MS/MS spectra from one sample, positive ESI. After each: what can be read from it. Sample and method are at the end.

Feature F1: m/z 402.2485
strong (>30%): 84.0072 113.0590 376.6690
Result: Fragments: 113.0590 C6H9O2+, 84.0072 C3H2NO2+. Tentative composition C20H36NO7+. The spectrum may be mixed. Eluted at 2.0 min. Collision energy 30.

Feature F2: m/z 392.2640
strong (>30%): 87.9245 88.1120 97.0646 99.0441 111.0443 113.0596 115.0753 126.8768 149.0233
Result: Tentative composition C19H38NO7+. A better scan would help confirm this. The spectrum may be mixed. Eluted at 2.0 min. Collision energy 30.

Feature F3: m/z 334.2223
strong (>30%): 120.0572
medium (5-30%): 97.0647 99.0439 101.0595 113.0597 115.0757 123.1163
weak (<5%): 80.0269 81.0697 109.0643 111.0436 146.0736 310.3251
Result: Fragment formulas: 123.1163 C9H15+, 115.0757 C6H11O2+, 113.0597 C6H9O2+, 101.0595 C5H9O2+, 99.0439 C5H7O2+, 97.0647 C6H9O+. Ion C16H32NO6+, likely [M+NH4]+ of C16H28O6; structure open. The spectrum may be mixed. Eluted at 2.0 min. Collision energy 30.

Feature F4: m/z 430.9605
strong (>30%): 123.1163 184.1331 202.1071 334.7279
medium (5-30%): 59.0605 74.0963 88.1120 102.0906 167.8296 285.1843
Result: Low-mass fragments fit 123.1163 C9H15+, 88.1120 C5H14N+, 74.0963 C4H12N+, 59.0605 C2H7N2+. The spectrum may be mixed. Eluted at 2.0 min. Collision energy 30.

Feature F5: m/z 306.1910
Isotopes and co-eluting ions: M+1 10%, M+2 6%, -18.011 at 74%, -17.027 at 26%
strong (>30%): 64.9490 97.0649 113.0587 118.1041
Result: Fragment formulas: 113.0587 C6H9O2+, 97.0649 C6H9O+. Tentative composition C14H28NO6+. Eluted at 2.0 min. Collision energy 30.

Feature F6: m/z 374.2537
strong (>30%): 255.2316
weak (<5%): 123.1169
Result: Tentative composition C19H36NO6+. The spectrum may be mixed. Eluted at 2.0 min. Collision energy 30.

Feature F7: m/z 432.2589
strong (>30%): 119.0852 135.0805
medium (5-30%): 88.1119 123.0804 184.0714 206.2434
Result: Tentative formulas, best first: C21H38NO8+ 0.85. If C21H38NO8+: assigned ions: 135.0805 C9H11O+, 119.0852 C9H11+. The spectrum may be mixed. Eluted at 2.0 min. Collision energy 30.

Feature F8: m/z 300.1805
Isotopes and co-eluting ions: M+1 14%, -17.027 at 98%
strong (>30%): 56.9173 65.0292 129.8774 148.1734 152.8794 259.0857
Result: Tentative composition C15H26NO5+. Some main peaks are unassigned, so the spectrum may be mixed. Eluted at 2.0 min. Collision energy 30.

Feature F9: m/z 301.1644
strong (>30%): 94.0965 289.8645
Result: Tentative composition C15H25O6+. A better scan would help confirm this. The spectrum may be mixed. Eluted at 2.0 min. Collision energy 30.

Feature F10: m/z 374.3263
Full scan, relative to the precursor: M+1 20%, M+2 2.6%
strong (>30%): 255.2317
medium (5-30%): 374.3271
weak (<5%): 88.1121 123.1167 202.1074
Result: Tentative composition C21H44NO4+. Eluted at 2.0 min. Collision energy 30.

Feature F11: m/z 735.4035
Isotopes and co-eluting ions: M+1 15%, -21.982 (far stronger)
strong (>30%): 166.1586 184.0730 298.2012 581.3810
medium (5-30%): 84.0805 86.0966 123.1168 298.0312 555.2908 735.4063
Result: Low-mass fragments fit 166.1586 C11H20N+, 123.1168 C9H15+, 86.0966 C5H12N+, 84.0805 C5H10N+. Tentative formulas, best first: C36H60N2NaO12+ 0.10. Eluted at 2.0 min. Collision energy 30.

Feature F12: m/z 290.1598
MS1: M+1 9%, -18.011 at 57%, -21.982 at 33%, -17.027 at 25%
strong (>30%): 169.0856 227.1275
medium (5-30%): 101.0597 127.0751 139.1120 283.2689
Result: Ion C13H24NO6+, likely [M+NH4]+ of C13H20O6; structure open. Eluted at 2.0 min. Collision energy 30.

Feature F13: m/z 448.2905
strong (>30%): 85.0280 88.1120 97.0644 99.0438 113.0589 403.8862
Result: Tentative composition C22H42NO8+. The spectrum may be mixed. Eluted at 2.0 min. Collision energy 30.

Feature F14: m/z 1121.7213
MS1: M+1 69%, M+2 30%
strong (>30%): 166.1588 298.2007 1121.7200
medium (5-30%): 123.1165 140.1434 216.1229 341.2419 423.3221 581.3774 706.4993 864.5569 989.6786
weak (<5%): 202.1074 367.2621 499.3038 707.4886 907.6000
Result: Neutral losses: C5H8O4 to 989.6786. Low-mass fragments fit 166.1588 C11H20N+, 140.1434 C9H18N+, 123.1165 C9H15+. Eluted at 2.0 min. Collision energy 30.

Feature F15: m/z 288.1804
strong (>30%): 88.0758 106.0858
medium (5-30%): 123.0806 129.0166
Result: Assigned ions: 123.0806 C8H11O+, 106.0858 C4H12NO2+, 88.0758 C4H10NO+. Ion C14H26NO5+, likely [M+H]+ of C14H25NO5; structure open. The spectrum may be mixed. Eluted at 2.0 min. Collision energy 30.
Candidates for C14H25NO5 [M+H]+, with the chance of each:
- O=C(O)CC1(CC(=O)N(CCO)CCO)CCCCC1 0.16
- not listed 0.84

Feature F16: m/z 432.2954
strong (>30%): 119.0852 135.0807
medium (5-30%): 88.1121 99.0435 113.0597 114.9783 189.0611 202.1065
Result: Tentative formulas, best first: C22H42NO7+ 0.88. If C22H42NO7+: peaks explained: 135.0807 C9H11O+, 119.0852 C9H11+, 88.1121 C5H14N+. The spectrum may be mixed. Eluted at 2.0 min. Collision energy 30.

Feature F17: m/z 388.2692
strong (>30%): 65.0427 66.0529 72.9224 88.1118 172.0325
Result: Tentative composition C20H38NO6+. Some main peaks are unassigned, so the spectrum may be mixed. The spectrum may be mixed. Eluted at 2.0 min. Collision energy 30.

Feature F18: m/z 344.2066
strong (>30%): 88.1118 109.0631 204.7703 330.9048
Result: Tentative composition C17H30NO6+. Another ion of the same compound would help confirm this. Some main peaks are unassigned, so the spectrum may be mixed. The spectrum may be mixed. Eluted at 2.0 min. Collision energy 30.

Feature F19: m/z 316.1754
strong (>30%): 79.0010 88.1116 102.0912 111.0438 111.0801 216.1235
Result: Fragments: 111.0438 C6H7O2+, 102.0912 C5H12NO+. Tentative composition C15H26NO6+. The spectrum may be mixed. Eluted at 2.0 min. Collision energy 30.

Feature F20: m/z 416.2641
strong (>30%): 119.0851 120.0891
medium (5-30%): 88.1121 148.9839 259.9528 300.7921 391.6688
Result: Low-mass fragments fit 119.0851 C9H11+, 88.1121 C5H14N+. The spectrum may be mixed. Eluted at 2.0 min. Collision energy 30.

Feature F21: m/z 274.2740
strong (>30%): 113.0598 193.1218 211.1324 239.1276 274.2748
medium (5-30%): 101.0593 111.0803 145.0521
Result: Fragment formulas: 111.0803 C7H11O+, 101.0593 C5H9O2+. Tentative composition C16H36NO2+. The spectrum may be mixed. Eluted at 2.0 min. Collision energy 30.

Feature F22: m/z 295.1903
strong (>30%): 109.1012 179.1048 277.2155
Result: Tentative composition C17H27O4+. The spectrum may be mixed. Eluted at 2.0 min. Collision energy 30.

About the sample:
Organism: Caenorhabditis elegans
Acquired on: Thermo Orbitrap ID-X Tribrid
Study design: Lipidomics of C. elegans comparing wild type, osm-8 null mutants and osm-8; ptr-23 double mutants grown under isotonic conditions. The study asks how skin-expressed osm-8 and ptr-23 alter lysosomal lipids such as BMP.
Sample: genotype: osm-8(dr170) ptr-23(dr180) double mutant; time: day 1 adult; material: whole worms (day 1 adults); method: positive mode lipidomics, C18; medium: NGM plates with OP50, 51 mM NaCl
Data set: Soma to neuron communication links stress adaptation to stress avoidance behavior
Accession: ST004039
